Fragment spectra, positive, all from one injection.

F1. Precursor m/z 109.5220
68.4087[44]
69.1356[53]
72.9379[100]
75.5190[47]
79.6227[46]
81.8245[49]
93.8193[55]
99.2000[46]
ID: Likely inorganic or metal-containing ion. A better scan would help confirm this. (p = 0.78). Eluted at 560 s.

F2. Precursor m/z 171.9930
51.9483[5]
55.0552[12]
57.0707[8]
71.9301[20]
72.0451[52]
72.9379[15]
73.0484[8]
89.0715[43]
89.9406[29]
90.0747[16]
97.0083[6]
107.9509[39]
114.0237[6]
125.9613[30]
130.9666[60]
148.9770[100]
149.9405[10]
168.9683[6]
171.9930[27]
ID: Likely inorganic or metal-containing ion. (p = 0.80). Eluted at 561 s.

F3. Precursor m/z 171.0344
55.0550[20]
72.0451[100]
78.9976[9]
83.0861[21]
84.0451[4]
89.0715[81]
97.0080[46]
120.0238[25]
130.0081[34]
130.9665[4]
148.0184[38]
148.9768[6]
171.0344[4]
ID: No confident match or formula. Eluted at 563 s.

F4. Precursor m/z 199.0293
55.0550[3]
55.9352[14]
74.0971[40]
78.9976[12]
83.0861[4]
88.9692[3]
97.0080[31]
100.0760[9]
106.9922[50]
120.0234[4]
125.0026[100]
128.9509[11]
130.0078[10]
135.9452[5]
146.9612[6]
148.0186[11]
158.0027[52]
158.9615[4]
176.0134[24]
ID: Not annotated. Eluted at 564 s.

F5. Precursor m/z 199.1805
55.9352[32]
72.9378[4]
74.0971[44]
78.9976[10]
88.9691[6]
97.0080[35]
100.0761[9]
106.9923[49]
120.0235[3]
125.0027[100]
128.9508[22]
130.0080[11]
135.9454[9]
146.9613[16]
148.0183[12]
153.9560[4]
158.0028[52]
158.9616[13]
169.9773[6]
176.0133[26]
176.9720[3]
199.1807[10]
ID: Best ion formula, uncertain: C11H23N2O+. A better scan would help confirm this. Much of the strong signal is not assigned to this ion. Eluted at 569 s.

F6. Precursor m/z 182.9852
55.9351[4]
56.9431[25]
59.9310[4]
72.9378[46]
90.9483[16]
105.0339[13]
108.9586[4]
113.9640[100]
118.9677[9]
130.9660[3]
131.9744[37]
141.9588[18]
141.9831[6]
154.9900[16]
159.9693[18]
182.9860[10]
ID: Likely inorganic or metal-containing ion. (p = 0.80). Eluted at 572 s.

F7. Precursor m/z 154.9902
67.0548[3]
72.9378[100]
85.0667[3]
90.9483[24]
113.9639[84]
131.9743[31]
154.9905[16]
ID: Likely inorganic or metal-containing ion. (p = 0.80). Eluted at 573 s.

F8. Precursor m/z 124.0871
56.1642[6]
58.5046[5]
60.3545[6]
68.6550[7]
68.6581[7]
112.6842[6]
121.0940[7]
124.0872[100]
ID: Best ion formula, uncertain: C6H10N3+. A better scan would help confirm this. Eluted at 573 s.

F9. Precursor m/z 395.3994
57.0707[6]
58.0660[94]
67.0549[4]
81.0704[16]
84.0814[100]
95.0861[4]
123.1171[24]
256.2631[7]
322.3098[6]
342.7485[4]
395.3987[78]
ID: [M+H]+ of C25H50N2O; probably N-(2,2,6,6-tetramethylpiperidin-4-yl)hexadecanamide, CCCCCCCCCCCCCCCC(=O)NC1CC(C)(C)NC(C)(C)C1 or a near isomer. Class: Fatty Acyls. (p = 0.71). Eluted at 574 s.
Peaks:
  57.0707 C4H9+
  58.0660 C3H8N+
  81.0704 C6H9+
  84.0814 C5H10N+
  123.1171 C9H15+
  395.3987 C25H51N2O+ precursor
Possible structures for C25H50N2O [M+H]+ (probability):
  71% N-(2,2,6,6-tetramethylpiperidin-4-yl)hexadecanamide, CCCCCCCCCCCCCCCC(=O)NC1CC(C)(C)NC(C)(C)C1
  29% none of these

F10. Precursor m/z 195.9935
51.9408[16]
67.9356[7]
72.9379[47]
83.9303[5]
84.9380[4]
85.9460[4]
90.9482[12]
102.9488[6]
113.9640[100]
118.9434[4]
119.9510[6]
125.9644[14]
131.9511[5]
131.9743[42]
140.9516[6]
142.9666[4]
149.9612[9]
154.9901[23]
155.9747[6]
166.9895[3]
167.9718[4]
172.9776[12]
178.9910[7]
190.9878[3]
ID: Likely inorganic or metal-containing ion. (p = 0.80). Eluted at 574 s.

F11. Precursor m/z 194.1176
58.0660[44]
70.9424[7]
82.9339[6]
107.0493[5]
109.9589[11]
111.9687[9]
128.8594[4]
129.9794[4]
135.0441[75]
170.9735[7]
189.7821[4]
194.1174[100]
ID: Best ion formula, uncertain: C11H16NO2+. The call may need more than this one scan. (p = 0.84). Eluted at 576 s.
Peaks:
  58.0660 C3H8N+
  107.0493 C7H7O+ (C4H9NO lost)
  135.0441 C8H7O2+ (C3H9N lost)
  194.1174 C11H16NO2+ precursor
Possible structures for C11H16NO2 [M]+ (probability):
  41% (4-carboxyphenyl)methyl-trimethylazanium, C[N+](C)(C)Cc1ccc(C(=O)O)cc1
  4% (3-carboxyphenyl)methyl-trimethylazanium, C[N+](C)(C)Cc1cccc(C(=O)O)c1
  55% none of these

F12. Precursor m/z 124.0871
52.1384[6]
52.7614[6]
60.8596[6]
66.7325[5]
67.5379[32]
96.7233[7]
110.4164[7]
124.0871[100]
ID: Best ion formula, uncertain: C6H10N3+. A better scan would help confirm this. Eluted at 579 s.

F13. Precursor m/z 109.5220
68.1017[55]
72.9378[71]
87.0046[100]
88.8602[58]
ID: Likely inorganic or metal-containing ion. A better scan would help confirm this. (p = 0.78). Eluted at 579 s.

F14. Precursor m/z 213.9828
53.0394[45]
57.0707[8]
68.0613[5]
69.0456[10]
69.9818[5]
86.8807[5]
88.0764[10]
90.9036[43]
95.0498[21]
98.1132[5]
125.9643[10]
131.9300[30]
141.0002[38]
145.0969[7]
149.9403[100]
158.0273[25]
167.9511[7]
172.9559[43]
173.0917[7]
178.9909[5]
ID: Unassigned. Eluted at 581 s.

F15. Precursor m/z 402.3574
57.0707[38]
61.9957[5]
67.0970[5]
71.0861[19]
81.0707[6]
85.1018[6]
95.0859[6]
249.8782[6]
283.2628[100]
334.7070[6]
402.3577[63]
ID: Composition C23H48NO4+; not identified further. Eluted at 581 s.

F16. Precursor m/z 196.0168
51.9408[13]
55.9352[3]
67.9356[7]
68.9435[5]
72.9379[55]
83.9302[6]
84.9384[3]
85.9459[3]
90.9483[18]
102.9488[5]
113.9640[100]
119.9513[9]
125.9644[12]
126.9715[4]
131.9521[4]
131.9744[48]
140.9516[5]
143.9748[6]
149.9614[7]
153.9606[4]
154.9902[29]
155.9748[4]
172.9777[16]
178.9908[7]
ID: Likely inorganic or metal-containing ion. (p = 0.80). Eluted at 581 s.

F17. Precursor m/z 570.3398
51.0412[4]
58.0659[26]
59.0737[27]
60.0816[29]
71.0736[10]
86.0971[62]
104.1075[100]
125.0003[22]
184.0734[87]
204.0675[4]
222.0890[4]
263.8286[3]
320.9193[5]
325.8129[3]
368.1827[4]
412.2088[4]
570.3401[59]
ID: Candidate ion formulas, none certain: C31H49NNaO7+, score 0.40. Eluted at 583 s.

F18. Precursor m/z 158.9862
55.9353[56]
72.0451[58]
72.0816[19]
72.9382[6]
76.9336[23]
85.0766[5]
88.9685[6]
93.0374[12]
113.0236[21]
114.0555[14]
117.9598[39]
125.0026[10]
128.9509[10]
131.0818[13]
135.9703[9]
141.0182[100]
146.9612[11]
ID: No confident match or formula. Eluted at 585 s.

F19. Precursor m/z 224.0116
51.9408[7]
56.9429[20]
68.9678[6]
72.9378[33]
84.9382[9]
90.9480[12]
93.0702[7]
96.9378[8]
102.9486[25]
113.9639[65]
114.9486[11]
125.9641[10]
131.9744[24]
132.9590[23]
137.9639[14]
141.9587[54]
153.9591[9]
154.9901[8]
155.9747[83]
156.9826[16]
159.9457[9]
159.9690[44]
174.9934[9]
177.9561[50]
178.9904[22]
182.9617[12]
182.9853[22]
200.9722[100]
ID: Likely inorganic or metal-containing ion. (p = 0.80). Eluted at 586 s.

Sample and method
Instrument: Q Exactive
Preparation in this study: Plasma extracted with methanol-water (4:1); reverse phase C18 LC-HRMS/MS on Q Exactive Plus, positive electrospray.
Method: C18 positive, Q Exactive Plus
Run type: pooled QC
Dataset: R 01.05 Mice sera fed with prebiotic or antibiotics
Tags: C57Bl/6, Mice, plasma
